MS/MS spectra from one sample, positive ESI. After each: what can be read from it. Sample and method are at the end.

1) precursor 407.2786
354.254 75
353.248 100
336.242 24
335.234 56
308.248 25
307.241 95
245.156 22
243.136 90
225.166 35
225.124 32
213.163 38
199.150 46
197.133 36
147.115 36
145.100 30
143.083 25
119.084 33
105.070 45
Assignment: Neutral losses: 3 H2O to 353.248. Fragments with one fitting formula: 105.070 C8H9+. It comes off at 4.4 min.

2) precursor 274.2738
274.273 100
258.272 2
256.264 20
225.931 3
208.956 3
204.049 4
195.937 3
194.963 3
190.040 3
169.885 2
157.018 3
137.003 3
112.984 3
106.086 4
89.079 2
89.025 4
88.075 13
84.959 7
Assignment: Ion formula C16H36NO2+; adduct and structure open. It comes off at 4.3 min.

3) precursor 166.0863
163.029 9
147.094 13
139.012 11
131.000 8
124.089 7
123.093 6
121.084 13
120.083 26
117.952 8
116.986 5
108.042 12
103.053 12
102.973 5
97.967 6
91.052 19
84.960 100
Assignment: Ion formula probably C9H12NO2+. A better scan would help confirm this. Some main peaks are unassigned, so the spectrum may be mixed. It comes off at 3.8 min.

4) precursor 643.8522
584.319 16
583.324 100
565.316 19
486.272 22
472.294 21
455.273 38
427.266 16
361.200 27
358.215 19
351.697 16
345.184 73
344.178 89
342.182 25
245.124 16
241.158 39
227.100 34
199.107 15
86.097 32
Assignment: Fragments with one fitting formula: 86.097 C5H12N+. It comes off at 3.6 min.

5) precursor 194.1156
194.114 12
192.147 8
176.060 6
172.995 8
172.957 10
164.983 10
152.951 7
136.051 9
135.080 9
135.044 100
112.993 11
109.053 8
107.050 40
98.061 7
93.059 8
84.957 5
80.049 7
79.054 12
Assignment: Fragments with one fitting formula: 80.049 C5H6N+, 79.054 C6H7+. It comes off at 4.2 min.

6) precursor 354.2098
333.867 7
289.920 5
288.936 6
281.976 8
278.110 7
261.194 7
258.914 6
256.894 6
234.190 25
233.189 100 C16H25O+
222.901 5
217.162 19 C12H25OS+
198.978 7
171.125 7
160.911 6
147.116 5 C11H15+
132.965 5
90.976 5
Assignment: Ion formula probably C19H32NO3S+. (p = 0.55). It comes off at 4.1 min.

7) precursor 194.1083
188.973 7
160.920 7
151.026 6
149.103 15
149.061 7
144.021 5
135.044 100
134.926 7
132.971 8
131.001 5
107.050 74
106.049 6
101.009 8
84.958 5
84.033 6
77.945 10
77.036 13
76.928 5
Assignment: No confident match or formula. It comes off at 4.8 min.

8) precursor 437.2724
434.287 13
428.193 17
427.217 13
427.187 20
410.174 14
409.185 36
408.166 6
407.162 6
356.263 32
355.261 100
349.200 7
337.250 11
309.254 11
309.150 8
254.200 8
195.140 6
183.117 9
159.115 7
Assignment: Ion formula probably C25H41O4S+. A better scan would help confirm this. Some main peaks are unassigned, so the spectrum may be mixed. It comes off at 4.9 min.

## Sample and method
Source given for the study: multiple bacteria species
MS platform: maXis
Preparation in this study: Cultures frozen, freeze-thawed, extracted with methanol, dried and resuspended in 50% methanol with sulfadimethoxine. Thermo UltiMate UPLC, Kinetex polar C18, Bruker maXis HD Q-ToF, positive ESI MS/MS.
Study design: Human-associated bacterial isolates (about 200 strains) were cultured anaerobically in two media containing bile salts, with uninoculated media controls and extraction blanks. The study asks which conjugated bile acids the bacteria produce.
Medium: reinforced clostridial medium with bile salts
Strain: Collinsella sp. 4_8_47FAA
Extract: methanol
Method: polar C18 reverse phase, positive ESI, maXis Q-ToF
Material: bacterial culture
Time: 72 h anaerobic incubation
Data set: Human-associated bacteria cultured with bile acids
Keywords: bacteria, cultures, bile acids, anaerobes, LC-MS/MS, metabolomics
